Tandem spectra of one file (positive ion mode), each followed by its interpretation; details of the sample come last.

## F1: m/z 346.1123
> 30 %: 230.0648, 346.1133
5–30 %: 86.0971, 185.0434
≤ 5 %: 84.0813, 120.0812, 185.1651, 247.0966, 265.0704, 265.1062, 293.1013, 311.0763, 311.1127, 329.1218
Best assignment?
Likely formula C13H17N5O5 ([M+Na]+, ion C13H17N5NaO5+). This ion alone may not settle the call. (p = 0.72). It comes off at 2.1 min.

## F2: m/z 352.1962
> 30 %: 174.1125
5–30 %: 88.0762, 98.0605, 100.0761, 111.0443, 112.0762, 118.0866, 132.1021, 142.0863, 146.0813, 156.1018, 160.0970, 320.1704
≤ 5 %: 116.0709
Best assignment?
Losses from the precursor: CH4O to 320.1704. Assigned ions: 174.1125 C8H16NO3+, 88.0762 C4H10NO+. Likely formula C15H29NO8 ([M+H]+, ion C15H30NO8+). (p = 0.75). It comes off at 1.2 min.

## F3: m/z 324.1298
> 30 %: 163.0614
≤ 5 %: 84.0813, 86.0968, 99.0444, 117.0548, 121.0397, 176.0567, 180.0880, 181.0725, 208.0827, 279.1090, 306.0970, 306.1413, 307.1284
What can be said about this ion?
Likely formula C13H17N5O5 ([M+H]+, ion C13H18N5O5+). (p = 0.87). It comes off at 2.2 min.

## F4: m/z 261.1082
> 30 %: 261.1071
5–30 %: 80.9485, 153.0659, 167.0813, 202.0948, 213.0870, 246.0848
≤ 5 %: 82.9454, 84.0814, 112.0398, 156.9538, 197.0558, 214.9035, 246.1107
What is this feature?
By mass alone: 153.0659 C7H9N2O2+, 112.0398 C5H6NO2+, 84.0814 C5H10N+. No confident formula. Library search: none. It comes off at 0.6 min.

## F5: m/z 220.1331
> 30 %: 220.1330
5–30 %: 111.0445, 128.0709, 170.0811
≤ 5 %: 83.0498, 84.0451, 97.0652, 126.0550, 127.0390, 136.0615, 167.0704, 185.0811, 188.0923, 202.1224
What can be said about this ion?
Losses from the precursor: H2O to 202.1224. Peaks explained: 202.1224 C13H16NO+, 128.0709 C6H10NO2+, 126.0550 C6H8NO2+, 111.0445 C6H7O2+, 84.0451 C4H6NO+, 83.0498 C5H7O+. Likely formula C13H17NO2 ([M+H]+, ion C13H18NO2+). (p = 0.77). It comes off at 1.8 min.

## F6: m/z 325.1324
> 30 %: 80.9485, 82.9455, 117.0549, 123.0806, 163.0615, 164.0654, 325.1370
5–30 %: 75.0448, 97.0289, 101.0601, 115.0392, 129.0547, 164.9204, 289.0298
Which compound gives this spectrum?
By mass alone: 163.0615 C7H7N4O+, 129.0547 C6H9O3+, 117.0549 C5H9O3+, 115.0392 C5H7O3+, 101.0601 C5H9O2+, 97.0289 C5H5O2+, 75.0448 C3H7O2+. No confident formula. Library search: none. It comes off at 0.6 min.

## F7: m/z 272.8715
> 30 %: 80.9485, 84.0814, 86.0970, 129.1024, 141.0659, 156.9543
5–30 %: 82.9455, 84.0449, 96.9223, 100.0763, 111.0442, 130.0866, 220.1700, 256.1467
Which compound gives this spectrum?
No confident formula. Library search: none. It comes off at 0.6 min.

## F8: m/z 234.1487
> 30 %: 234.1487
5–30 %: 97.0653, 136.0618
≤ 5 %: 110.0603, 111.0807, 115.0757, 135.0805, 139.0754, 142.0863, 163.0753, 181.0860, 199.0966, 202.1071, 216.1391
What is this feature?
Losses from the precursor: H2O to 216.1391. Main product ions: 115.0757 C6H11O2+, 97.0653 C6H9O+. Best ion formula, uncertain: C14H20NO2+. (p = 0.52). It comes off at 2.6 min.

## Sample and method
Source given for the study: environmental samples
Mass spectrometer: Q Exactive
Extract: PPL solid-phase extraction
Material: seawater dissolved organic matter
Title: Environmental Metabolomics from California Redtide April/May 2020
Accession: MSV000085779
